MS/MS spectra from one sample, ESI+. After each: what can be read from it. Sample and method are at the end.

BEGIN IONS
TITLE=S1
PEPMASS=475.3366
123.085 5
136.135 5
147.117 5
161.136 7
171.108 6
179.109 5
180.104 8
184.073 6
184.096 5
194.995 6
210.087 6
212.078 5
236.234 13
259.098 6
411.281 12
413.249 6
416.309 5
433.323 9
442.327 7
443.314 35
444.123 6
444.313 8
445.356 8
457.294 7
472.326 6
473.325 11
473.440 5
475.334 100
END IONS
Losses from the precursor: CH4O to 443.314. Low-mass fragments fit 147.117 C11H15+. No formula scored well. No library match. Retention 490 s.

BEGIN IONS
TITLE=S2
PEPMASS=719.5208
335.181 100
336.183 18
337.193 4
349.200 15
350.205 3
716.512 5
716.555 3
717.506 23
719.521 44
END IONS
Tentative composition C44H72NaO6+. This ion alone may not settle the call. Confidence 0.52. Retention 565 s.

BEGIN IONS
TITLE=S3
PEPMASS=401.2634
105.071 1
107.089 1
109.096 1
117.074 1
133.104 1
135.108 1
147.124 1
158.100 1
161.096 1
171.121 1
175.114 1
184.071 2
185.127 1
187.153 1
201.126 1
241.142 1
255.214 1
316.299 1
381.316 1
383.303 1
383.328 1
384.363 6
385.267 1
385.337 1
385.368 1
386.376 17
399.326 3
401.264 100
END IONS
Tentative composition C23H38NaO4+. This ion alone may not settle the call. Retention 471 s.

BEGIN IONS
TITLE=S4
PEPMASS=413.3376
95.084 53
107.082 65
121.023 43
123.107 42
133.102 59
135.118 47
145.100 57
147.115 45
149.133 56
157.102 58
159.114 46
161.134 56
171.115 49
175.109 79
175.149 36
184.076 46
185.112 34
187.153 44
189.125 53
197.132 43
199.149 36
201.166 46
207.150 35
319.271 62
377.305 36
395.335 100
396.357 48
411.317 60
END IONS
Low-mass fragments fit 149.133 C11H17+. No formula scored well. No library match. Retention 470 s.

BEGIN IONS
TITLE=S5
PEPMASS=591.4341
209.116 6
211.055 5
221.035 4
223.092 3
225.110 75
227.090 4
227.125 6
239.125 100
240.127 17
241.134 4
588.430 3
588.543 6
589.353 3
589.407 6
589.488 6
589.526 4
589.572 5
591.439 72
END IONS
Ranked ion formulas (unconfirmed): C34H59N2O6+ 0.14. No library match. Retention 566 s.

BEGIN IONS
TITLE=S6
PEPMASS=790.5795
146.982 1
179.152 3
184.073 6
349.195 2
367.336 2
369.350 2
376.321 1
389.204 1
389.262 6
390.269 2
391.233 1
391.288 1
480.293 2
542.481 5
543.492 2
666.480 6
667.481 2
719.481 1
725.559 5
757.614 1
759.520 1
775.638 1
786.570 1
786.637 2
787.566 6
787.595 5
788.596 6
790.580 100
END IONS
No formula scored well. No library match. Retention 534 s.

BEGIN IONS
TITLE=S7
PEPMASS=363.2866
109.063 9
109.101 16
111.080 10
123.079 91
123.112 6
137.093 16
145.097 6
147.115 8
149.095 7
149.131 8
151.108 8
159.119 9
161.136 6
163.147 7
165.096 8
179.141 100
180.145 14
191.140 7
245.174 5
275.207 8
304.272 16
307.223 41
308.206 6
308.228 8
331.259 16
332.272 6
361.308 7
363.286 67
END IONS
Losses from the precursor: CH4O to 331.259, C4H8 to 307.223. No formula scored well. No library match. Retention 485 s.

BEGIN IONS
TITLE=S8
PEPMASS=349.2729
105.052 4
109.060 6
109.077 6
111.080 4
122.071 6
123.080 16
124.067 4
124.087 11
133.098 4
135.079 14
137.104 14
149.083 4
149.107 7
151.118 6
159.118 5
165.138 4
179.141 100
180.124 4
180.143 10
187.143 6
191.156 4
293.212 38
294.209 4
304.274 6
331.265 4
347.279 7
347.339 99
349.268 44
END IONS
C22H37O3+; most likely C22H36O3 as [M+H]+. No structure assigned. Confidence 0.76. Retention 558 s.
Ranked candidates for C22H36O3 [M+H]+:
- 22% CCCC=Cc1oc(CCCCCCCCCCC(=O)O)c(C)c1C
- 13% 12,15-Epoxy-13,14-dimethyleicosa-10,12,14-trienoic acid, CCCCCc1oc(C=CCCCCCCCCC(=O)O)c(C)c1C
- 4% CC(C=CC1COC(C)(C)OC1(C)C)C1CCC2C(=O)CCCC21C
- 61% something else
Peaks:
- 111.080 C7H11O+
- 123.080 C8H11O+
- 135.079 C9H11O+
- 179.141 C12H19O+
- 293.212 C18H29O3+ (loss of C4H8)
- 331.265 C22H35O2+ (loss of H2O)

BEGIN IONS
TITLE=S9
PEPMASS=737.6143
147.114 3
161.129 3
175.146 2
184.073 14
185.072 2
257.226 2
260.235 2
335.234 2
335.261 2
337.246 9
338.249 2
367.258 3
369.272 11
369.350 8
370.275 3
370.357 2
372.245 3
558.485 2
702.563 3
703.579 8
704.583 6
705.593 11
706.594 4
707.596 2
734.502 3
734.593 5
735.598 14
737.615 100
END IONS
Losses from the precursor: CH4O to 705.593. Ranked ion formulas (unconfirmed): C40H86N2O7P+ 0.10. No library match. Retention 530 s.

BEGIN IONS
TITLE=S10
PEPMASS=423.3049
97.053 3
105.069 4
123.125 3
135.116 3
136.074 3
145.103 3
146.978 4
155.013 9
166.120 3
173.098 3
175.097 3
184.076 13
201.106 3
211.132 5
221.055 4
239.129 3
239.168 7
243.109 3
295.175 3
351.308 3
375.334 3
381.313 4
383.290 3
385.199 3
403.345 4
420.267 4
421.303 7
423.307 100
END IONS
No formula scored well. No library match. Retention 467 s.

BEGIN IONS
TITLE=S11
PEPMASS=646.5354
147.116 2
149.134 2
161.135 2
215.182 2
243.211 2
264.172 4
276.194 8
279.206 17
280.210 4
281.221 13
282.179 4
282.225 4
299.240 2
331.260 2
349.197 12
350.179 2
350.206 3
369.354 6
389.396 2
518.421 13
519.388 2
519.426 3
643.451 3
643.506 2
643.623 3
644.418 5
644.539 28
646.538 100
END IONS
Tentative composition C40H72NO5+. Retention 528 s.

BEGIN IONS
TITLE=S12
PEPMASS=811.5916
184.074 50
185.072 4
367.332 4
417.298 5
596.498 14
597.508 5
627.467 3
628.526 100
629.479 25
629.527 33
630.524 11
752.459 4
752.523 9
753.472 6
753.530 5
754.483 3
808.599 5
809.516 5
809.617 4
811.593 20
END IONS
A weak lead: SM 38:2;O4, C43H85N2O8P, [M+Na]+. Confidence 0.67. Retention 484 s.
Peaks:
- 752.523 C40H76NNaO8P+ (loss of C3H9N)
- 811.593 C43H85N2NaO8P+ (precursor)

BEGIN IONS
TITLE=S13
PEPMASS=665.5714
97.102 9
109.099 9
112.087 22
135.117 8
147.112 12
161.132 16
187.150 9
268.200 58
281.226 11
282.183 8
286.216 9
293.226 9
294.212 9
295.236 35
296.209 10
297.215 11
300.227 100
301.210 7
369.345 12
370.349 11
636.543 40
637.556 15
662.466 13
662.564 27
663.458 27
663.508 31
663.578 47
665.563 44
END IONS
Low-mass fragments fit 135.117 C10H15+, 97.102 C7H13+. No formula scored well. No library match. Retention 515 s.

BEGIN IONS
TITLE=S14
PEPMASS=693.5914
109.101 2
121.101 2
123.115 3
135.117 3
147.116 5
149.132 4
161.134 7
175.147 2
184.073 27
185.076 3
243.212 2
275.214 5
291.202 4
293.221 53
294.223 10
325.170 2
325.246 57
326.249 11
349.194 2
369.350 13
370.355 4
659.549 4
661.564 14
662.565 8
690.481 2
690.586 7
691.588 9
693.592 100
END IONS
Losses from the precursor: CH4O to 661.564. Low-mass fragments fit 135.117 C10H15+. No formula scored well. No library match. Retention 542 s.

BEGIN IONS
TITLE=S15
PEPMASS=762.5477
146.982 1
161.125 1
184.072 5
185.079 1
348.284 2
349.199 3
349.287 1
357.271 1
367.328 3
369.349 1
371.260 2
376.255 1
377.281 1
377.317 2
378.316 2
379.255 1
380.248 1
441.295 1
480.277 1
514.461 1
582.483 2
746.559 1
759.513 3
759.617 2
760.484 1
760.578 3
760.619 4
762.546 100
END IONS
Losses from the precursor: C6H12O6 to 582.483. No formula scored well. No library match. Retention 507 s.

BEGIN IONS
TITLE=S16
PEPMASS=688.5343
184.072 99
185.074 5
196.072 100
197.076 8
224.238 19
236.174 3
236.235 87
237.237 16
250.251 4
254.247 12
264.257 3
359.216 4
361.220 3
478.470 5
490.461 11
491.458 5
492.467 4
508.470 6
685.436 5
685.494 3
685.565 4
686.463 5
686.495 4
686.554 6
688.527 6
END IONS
Probably SM 32:3;O2, C37H71N2O6P, as [M+NH4]+. Confidence 0.72. Retention 486 s.
Peaks:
- 224.238 C15H30N+
- 236.235 C16H30N+
- 254.247 C16H32NO+
- 478.470 C30H60N3O+
- 490.461 C32H60NO2+

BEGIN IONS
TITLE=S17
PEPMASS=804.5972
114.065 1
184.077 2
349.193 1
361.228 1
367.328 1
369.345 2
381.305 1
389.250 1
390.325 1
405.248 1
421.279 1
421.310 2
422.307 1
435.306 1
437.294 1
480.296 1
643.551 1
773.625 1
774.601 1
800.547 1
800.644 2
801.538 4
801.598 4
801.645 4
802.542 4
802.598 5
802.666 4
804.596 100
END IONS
Low-mass fragments fit 114.065 C4H8N3O+. No formula scored well. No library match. Retention 549 s.

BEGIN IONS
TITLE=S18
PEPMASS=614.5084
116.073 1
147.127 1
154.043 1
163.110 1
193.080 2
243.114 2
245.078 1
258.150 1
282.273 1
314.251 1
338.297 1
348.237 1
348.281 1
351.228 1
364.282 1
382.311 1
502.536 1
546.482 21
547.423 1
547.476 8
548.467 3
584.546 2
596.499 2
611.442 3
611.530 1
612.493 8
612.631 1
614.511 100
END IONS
A weak lead: Cer 37:3;O3, C37H69NO4, [M+Na]+. This ion alone may not settle the call. Confidence 0.69. Retention 549 s.
Peaks:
- 502.536 C35H68N+
- 596.499 C37H67NNaO3+ (loss of H2O)
- 614.511 C37H69NNaO4+ (precursor)

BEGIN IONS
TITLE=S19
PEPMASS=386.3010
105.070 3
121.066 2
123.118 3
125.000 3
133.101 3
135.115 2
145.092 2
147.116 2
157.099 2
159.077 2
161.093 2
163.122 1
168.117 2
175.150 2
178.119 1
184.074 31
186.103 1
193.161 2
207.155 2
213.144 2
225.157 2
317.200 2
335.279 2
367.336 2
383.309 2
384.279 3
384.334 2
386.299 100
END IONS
Low-mass fragments fit 147.116 C11H15+, 133.101 C10H13+, 105.070 C8H9+. No formula scored well. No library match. Retention 466 s.

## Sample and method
Source given for the study: animalia
MS platform: maXis
Preparation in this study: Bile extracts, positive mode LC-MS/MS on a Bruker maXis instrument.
Sample: material: intestine; method: positive mode LC-MS/MS, maXis
Project: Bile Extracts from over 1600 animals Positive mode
